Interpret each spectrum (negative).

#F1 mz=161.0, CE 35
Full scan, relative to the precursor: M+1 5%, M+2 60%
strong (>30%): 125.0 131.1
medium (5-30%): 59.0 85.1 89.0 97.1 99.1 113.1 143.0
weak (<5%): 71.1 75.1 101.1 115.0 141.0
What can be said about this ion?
Tentative composition C6H3Cl2O-. This scan alone may not settle the call. It comes off at 16.5 min.

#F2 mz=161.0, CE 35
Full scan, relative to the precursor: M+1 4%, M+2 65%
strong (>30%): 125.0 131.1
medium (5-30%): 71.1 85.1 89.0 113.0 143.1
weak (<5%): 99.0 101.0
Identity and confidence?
Tentative composition C6H3Cl2O-. (p = 0.71). It comes off at 16.5 min.

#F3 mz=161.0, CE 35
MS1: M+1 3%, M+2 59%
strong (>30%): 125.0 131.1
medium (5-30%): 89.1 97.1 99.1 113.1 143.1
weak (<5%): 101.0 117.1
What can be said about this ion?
Tentative composition C6H3Cl2O-. This scan alone may not settle the call. It comes off at 16.6 min.

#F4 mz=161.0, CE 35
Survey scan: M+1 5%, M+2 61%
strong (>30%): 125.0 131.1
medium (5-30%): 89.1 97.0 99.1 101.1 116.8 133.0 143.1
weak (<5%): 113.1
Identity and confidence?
Tentative composition C6H3Cl2O-. This scan alone may not settle the call. It comes off at 16.6 min.

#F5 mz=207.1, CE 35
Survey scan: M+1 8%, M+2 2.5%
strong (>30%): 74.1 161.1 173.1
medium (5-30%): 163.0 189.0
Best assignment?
Tentative composition C10H11N2OS-. Possibly formed in the source. It comes off at 16.6 min.

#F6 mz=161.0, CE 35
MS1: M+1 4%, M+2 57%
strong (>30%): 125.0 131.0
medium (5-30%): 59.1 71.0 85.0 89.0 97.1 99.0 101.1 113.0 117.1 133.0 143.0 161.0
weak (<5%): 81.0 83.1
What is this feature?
Tentative composition C6H3Cl2O-. This scan alone may not settle the call. It comes off at 16.6 min.

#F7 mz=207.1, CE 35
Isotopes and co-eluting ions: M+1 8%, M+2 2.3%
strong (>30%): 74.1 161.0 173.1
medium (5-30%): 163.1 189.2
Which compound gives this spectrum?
Tentative composition C10H11N2OS-. Possibly formed in the source. It comes off at 16.6 min.

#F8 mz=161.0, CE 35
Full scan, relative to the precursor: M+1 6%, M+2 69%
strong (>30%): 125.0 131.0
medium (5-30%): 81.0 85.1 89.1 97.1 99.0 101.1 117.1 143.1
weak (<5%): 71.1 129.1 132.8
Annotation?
Tentative composition C6H3Cl2O-. This scan alone may not settle the call. It comes off at 16.7 min.

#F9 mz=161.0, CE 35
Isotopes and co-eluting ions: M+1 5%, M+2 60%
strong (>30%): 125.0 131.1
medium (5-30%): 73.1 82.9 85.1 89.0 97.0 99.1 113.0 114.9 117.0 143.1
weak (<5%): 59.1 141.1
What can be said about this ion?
Tentative composition C6H3Cl2O-. This scan alone may not settle the call. It comes off at 16.7 min.

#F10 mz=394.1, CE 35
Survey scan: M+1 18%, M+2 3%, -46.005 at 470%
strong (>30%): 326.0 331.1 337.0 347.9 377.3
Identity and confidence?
Tentative composition C17H20N3O6S-. Another ion of the same compound would help confirm this. It comes off at 16.7 min.

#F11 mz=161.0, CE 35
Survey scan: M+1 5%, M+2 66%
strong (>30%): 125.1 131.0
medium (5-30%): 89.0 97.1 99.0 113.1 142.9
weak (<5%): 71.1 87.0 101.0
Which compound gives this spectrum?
Tentative composition C6H3Cl2O-. This scan alone may not settle the call. It comes off at 16.7 min.

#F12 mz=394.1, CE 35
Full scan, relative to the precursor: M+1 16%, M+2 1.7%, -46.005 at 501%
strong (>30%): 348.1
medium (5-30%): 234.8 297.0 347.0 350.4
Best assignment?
Tentative composition C17H20N3O6S-. Another ion of the same compound would help confirm this. It comes off at 16.7 min.

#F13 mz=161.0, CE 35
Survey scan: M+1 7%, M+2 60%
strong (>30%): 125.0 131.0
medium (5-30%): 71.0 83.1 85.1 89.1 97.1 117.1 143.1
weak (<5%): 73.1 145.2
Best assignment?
Tentative composition C6H3Cl2O-. Possibly formed in the source. It comes off at 16.7 min.

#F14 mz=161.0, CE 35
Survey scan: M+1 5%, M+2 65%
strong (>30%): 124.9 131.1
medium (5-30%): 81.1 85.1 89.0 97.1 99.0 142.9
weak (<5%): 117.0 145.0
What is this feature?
The ion is C6H3Cl2O-. Possibly formed in the source. It comes off at 16.8 min.

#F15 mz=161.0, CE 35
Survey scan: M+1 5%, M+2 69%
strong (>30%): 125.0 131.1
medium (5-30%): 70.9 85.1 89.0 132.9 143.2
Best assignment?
Tentative composition C6H3Cl2O-. Possibly formed in the source. It comes off at 16.8 min.

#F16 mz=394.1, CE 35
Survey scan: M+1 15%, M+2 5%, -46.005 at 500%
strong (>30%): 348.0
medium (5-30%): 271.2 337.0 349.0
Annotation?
Tentative composition C17H20N3O6S-. Another ion of the same compound would help confirm this. It comes off at 16.8 min.

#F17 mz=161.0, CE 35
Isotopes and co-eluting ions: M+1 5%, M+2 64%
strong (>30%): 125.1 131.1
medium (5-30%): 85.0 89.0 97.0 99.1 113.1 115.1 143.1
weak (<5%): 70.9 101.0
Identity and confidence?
Tentative composition C6H3Cl2O-. Possibly formed in the source. It comes off at 16.8 min.

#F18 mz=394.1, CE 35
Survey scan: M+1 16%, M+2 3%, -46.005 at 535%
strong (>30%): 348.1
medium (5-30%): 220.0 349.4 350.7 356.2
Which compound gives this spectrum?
Tentative composition C17H20N3O6S-. Another ion of the same compound would help confirm this. It comes off at 16.8 min.

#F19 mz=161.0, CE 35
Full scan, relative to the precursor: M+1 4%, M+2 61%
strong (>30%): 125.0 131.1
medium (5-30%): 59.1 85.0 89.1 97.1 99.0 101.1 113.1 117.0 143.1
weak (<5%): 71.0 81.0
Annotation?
Tentative composition C6H3Cl2O-. Possibly formed in the source. It comes off at 16.9 min.

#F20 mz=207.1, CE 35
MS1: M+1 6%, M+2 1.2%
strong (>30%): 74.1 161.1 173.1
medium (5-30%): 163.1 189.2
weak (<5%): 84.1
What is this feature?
Tentative composition C10H11N2OS-. Possibly formed in the source. It comes off at 16.9 min.

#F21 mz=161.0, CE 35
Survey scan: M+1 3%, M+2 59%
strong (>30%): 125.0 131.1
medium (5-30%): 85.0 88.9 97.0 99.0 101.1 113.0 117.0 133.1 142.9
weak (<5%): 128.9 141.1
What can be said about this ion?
Tentative composition C6H3Cl2O-. Possibly formed in the source. It comes off at 16.9 min.

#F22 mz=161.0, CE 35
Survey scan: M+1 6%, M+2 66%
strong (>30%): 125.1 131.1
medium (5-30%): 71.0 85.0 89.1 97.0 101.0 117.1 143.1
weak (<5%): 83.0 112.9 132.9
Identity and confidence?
The ion is C6H3Cl2O-. Possibly formed in the source. It comes off at 16.9 min.

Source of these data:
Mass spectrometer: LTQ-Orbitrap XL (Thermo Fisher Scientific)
Sample: a blank or control run
Study: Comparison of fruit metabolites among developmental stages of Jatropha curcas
